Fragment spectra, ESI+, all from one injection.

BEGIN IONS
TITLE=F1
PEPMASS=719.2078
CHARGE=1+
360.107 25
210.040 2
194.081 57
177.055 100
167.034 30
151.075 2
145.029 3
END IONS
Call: Tentative formulas, best first: C36H35N2O14+, score 0.14. Retention time: 270 s.

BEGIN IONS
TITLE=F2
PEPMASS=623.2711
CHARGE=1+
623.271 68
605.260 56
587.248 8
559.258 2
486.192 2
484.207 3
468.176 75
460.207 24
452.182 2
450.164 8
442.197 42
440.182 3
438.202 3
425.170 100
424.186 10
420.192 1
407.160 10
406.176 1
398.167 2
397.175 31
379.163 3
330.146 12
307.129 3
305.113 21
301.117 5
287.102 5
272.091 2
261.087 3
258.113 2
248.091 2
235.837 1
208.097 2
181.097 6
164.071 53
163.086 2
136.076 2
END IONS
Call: Likely formula C32H38N4O9 ([M+H]+, ion C32H39N4O9+). A better scan would help confirm this. Retention time: 271 s.
Peak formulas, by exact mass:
  164.071 = C9H10NO2+
  181.097 = C9H13N2O2+
  287.102 = C15H15N2O4+
  305.113 = C15H17N2O5+
  330.146 = C17H20N3O4+
  397.175 = C22H25N2O5+
  407.160 = C23H23N2O5+
  424.186 = C23H26N3O5+ (C9H13NO4 lost)
  425.170 = C23H25N2O6+ (C9H14N2O3 lost)
  442.197 = C23H28N3O6+ (C9H11NO3 lost)
  460.207 = C23H30N3O7+ (C9H9NO2 lost)
  468.176 = C24H26N3O7+ (C8H13NO2 lost)
  605.260 = C32H37N4O8+ (H2O lost)
  623.271 = precursor

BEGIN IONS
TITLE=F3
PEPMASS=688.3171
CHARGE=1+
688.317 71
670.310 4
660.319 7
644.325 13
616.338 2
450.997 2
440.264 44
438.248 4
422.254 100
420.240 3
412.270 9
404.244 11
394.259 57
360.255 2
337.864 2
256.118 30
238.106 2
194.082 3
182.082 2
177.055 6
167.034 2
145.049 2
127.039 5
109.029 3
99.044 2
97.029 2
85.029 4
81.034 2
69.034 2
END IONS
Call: By mass alone: 127.039 C6H7O3+. Retention time: 271 s.

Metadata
Organism or sample type: Microsorum musifolium
Instrument: Orbitrap Fusion
Setting: botanical garden, adult live plants
Material: leaf
Data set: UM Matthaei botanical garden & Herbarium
Keywords: Plant peptides
